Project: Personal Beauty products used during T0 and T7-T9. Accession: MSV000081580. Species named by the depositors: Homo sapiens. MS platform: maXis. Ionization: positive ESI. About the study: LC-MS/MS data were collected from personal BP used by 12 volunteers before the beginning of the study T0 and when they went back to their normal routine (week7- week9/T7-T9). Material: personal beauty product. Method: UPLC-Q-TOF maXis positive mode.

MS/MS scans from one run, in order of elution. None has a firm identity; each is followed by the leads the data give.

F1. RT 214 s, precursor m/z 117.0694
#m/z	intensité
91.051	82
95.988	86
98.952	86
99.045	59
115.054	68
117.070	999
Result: Ion formula probably C9H9+.

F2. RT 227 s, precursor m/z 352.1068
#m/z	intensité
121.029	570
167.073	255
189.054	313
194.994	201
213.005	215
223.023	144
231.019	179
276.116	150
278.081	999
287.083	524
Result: Ranked ion formulas (unconfirmed): C13H22NO8S+ 0.21.

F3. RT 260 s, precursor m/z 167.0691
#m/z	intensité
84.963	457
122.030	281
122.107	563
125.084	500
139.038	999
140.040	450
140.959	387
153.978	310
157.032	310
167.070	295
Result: Ion formula probably C9H11O3+. A better scan would help confirm this. Some main peaks are unassigned, so the spectrum may be mixed.

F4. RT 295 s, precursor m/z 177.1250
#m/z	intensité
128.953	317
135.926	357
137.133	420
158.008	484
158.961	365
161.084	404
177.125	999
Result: Ion formula probably C10H18NaO+. This ion alone may not settle the call.

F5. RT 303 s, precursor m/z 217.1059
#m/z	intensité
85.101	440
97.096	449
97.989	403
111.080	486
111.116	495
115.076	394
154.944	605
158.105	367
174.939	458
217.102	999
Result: Not annotated.

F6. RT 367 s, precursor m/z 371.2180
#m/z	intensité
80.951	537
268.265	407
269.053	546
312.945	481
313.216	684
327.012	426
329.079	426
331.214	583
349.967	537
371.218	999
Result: Composition C21H32NaO4+; not identified further. This ion alone may not settle the call. Some main peaks are unassigned, so the spectrum may be mixed.

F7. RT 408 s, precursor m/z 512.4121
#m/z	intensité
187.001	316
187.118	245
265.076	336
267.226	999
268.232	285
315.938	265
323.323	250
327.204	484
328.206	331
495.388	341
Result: Ion formula probably C26H58NO8+. A better scan would help confirm this. Some main peaks are unassigned, so the spectrum may be mixed.

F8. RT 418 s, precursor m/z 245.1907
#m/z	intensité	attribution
131.084	43	C10H11+
145.098	29
187.147	26	C14H19+ (C3H6O lost)
189.129	575	C13H17O+ (C4H8 lost)
190.130	59
245.191	999	C17H25O+ (precursor)
Result: Ion C17H25O+, likely [M+H]+ of C17H24O; structure open. Confidence 0.84.
Ranked candidates for C17H24O [M+H]+: Phantolide, CC(=O)c1cc2c(cc1C)C(C)(C)C(C)C2(C)C 18% | Celestolide, CC(=O)c1cc(C(C)(C)C)cc2c1CCC2(C)C 10% | 1-(1-ethyl-1,3,3,6-tetramethyl-2H-inden-5-yl)ethanone, CCC1(C)CC(C)(C)c2cc(C(C)=O)c(C)cc21 3% | not listed 69%

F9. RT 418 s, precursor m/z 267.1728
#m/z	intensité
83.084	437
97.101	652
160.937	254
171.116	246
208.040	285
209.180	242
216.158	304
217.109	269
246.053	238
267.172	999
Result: Ion formula probably C17H24NaO+. This ion alone may not settle the call. Some main peaks are unassigned, so the spectrum may be mixed.

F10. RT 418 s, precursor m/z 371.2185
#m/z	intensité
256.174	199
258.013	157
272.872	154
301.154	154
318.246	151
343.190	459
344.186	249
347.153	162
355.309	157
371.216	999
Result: Ion formula probably C21H32NaO4+. This ion alone may not settle the call.

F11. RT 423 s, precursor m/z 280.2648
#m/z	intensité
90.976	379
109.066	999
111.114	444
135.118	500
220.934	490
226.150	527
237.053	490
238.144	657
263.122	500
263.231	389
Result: Ion formula probably C18H34NO+. A better scan would help confirm this. Some main peaks are unassigned, so the spectrum may be mixed.

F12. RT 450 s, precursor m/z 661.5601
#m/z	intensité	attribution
95.086	152	C7H11+
239.236	349	C16H31O+
240.237	181
257.249	122	C16H33O2+
313.271	999	C19H37O3+
313.339	165
314.280	292
331.058	173
331.283	916	C19H39O4+
332.292	162
Result: Ion formula probably C38H77O8+. This ion alone may not settle the call. Confidence 0.78.

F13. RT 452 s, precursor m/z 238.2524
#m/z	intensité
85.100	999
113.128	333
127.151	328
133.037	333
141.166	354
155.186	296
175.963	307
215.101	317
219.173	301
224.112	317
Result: Ion formula probably C16H32N+. Some main peaks are unassigned, so the spectrum may be mixed.

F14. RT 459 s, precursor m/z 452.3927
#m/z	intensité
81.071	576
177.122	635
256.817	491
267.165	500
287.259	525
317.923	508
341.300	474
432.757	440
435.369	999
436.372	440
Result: Composition C24H54NO6+; not identified further. A better scan would help confirm this. Some main peaks are unassigned, so the spectrum may be mixed.

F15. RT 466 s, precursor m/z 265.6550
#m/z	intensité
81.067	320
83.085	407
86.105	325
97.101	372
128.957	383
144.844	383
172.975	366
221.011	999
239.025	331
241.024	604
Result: Not annotated.

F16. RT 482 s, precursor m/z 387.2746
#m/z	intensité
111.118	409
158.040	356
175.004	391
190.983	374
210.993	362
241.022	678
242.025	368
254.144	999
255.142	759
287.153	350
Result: Not annotated.

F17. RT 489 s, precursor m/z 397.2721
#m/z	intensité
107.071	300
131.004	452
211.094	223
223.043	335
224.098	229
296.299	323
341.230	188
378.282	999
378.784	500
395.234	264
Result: Composition C21H42KO4+; not identified further. This ion alone may not settle the call. Some main peaks are unassigned, so the spectrum may be mixed.

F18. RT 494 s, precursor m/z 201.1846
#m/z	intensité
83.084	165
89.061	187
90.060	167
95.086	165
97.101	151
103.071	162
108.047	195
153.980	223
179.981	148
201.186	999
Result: Ion formula probably C12H25O2+.

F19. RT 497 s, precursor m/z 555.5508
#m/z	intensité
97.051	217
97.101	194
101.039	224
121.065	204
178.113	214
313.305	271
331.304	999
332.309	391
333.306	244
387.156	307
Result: Not annotated.

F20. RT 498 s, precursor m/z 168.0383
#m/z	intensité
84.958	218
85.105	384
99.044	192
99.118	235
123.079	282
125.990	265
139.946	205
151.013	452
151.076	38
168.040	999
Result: Mass differences fit C3H6 to 125.990.

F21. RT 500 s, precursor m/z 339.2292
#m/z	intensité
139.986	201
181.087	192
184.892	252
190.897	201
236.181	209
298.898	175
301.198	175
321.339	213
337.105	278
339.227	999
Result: Composition C21H32NaO2+; not identified further. This ion alone may not settle the call.

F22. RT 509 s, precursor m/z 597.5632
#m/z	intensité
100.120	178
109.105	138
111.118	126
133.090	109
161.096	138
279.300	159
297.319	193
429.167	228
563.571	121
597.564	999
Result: Mass differences fit H2S to 563.571.

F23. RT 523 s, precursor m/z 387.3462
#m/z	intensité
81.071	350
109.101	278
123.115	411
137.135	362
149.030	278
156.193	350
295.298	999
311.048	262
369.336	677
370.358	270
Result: Tentatively the lipid MG 20:0 (C23H46O4, [M+H]+). Some main peaks are unassigned, so the spectrum may be mixed.

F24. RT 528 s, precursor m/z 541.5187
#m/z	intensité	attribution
89.059	33
229.217	999	C14H29O2+
230.221	137
247.226	276	C14H31O3+
248.230	46
271.262	70	C17H35O2+
Result: Ion formula probably C34H69O4+. Confidence 0.84.

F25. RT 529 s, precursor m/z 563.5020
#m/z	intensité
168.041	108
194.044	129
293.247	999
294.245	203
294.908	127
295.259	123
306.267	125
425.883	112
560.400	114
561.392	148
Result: Composition C34H68NaO4+; not identified further. This ion alone may not settle the call.

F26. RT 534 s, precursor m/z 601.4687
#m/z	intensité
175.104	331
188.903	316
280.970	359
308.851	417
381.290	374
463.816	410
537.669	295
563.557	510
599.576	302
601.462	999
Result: Ion formula probably C32H66NaO8+. This ion alone may not settle the call. Some main peaks are unassigned, so the spectrum may be mixed.

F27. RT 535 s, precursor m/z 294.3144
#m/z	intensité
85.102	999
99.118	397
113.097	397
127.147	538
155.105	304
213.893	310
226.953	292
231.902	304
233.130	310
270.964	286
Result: Ranked ion formulas (unconfirmed): C20H40N+ 0.20.

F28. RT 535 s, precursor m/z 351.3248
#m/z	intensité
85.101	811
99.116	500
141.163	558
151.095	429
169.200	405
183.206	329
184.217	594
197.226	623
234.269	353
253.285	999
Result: No annotation.

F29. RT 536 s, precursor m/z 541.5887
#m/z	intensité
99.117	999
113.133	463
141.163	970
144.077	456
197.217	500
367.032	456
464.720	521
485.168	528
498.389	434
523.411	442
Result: No annotation.

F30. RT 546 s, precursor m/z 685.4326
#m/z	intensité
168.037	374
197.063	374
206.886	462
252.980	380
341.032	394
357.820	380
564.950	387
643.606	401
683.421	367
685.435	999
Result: Ion formula probably C42H63NaO4P+. This ion alone may not settle the call. Some main peaks are unassigned, so the spectrum may be mixed.

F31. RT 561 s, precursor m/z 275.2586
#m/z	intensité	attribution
94.073	110
95.083	122
103.076	118	C5H11O2+
131.109	112
174.151	137
228.199	126
243.242	120
257.248	999	C16H33O2+ (H2O lost)
258.254	171
275.260	245	C16H35O3+ (precursor)
Result: Ion formula probably C16H35O3+. Confidence 0.64.

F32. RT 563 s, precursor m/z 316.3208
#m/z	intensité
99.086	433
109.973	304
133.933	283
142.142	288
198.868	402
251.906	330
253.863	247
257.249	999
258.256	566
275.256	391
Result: Ion formula probably C19H42NO2+. Some main peaks are unassigned, so the spectrum may be mixed.
